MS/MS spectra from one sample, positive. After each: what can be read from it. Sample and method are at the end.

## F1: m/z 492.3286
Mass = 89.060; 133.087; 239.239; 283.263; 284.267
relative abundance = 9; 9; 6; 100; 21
ion = -; -; -; C18H35O2+; -
Tentative composition C28H46NO6+. This scan alone may not settle the call. (p = 0.67). Elutes at 437 s.

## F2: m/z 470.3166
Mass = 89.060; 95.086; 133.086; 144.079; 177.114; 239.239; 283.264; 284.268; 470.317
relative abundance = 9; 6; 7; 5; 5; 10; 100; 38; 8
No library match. No formula scored well. By mass alone: 95.086 C7H11+, 89.060 C4H9O2+. Elutes at 438 s.

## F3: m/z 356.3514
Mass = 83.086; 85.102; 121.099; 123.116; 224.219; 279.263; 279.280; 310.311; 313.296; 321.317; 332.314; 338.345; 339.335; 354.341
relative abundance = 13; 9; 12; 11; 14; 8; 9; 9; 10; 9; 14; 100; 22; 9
The ion is C22H46NO2+. Elutes at 424 s.

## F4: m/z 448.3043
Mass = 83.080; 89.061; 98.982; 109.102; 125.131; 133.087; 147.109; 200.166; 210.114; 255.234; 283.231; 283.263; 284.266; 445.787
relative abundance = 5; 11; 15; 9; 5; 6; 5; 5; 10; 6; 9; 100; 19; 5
ion = -; -; -; C8H13+; -; -; -; C11H22NO2+; C11H16NO3+; C16H31O2+; -; C18H35O2+; -; -
Tentative composition C26H42NO5+. This scan alone may not settle the call. (p = 0.86). Elutes at 441 s.

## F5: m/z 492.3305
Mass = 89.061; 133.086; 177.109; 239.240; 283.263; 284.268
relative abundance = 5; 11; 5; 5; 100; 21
ion = -; -; -; -; C18H35O2+; -
Tentative composition C28H46NO6+. This scan alone may not settle the call. (p = 0.74). Elutes at 436 s.

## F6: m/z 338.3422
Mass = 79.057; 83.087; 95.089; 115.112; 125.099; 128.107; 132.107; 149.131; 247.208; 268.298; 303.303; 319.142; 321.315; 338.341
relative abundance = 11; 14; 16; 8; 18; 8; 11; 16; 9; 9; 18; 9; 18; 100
Ion C22H44NO+, likely [M+H]+ of C22H43NO; structure open. Elutes at 423 s.

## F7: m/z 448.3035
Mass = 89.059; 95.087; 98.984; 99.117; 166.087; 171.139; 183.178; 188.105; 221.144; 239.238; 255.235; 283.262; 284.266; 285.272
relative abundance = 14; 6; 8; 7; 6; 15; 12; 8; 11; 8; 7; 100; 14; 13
ion = -; -; -; C7H15+; C9H12NO2+; C10H19O2+; -; -; -; C16H31O+; -; C18H35O2+; -; -
Tentative composition C26H42NO5+. This scan alone may not settle the call. (p = 0.84). Elutes at 439 s.

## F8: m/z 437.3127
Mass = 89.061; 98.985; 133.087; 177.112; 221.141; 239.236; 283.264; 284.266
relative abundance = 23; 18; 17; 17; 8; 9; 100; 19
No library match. No formula scored well. By mass alone: 89.061 C4H9O2+. Possible markers: 89.061 (polyethylene glycol unit). Elutes at 440 s.

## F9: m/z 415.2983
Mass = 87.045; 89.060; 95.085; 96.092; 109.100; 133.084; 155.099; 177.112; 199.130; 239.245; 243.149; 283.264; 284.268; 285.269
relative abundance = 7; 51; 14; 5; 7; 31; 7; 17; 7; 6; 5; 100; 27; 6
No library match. No formula scored well. By mass alone: 89.060 C4H9O2+, 87.045 C4H7O2+. Possible markers: 89.060 (polyethylene glycol unit). Elutes at 441 s.

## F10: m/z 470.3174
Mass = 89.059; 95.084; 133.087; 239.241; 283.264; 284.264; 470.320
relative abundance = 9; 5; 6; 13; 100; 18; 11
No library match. No formula scored well. By mass alone: 89.059 C4H9O2+. Elutes at 437 s.

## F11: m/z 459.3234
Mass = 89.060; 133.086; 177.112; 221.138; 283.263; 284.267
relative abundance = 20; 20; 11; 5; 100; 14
ion = -; -; -; -; C18H35O2+; -
Tentative composition C27H43N2O4+. This scan alone may not settle the call. (p = 0.53). Elutes at 439 s.

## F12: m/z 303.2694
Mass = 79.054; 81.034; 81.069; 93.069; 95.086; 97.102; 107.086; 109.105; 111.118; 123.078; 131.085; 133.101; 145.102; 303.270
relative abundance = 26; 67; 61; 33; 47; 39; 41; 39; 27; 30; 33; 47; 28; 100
The ion is C21H35O+. Elutes at 435 s.

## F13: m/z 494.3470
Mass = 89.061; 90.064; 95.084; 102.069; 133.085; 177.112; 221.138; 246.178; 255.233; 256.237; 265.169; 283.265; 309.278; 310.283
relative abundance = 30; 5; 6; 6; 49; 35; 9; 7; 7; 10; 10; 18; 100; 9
ion = -; -; -; -; -; -; -; -; C16H31O2+; -; -; C18H35O2+; C20H37O2+; -
Tentative composition C28H48NO6+. This scan alone may not settle the call. (p = 0.78). Elutes at 444 s.

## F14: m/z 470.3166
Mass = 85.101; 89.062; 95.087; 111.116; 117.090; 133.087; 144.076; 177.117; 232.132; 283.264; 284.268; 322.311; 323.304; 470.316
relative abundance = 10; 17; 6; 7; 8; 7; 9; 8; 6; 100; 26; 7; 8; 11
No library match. No formula scored well. By mass alone: 144.076 C5H10N3O2+, 85.101 C6H13+. Elutes at 440 s.

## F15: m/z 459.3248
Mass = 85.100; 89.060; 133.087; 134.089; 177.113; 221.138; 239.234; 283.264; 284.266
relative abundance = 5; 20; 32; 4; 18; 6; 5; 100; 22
ion = -; -; -; -; -; -; -; C18H35O2+; -
Tentative composition C27H43N2O4+. This scan alone may not settle the call. (p = 0.50). Elutes at 437 s.

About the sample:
Sample origin: Homo sapiens
Acquired on: maXis
Study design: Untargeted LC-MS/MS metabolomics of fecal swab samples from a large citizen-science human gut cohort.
Clinical group: unhealthy (not otherwise specified)
Material: feces
Extract: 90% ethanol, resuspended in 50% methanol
Project: AmericanGut3K dataset
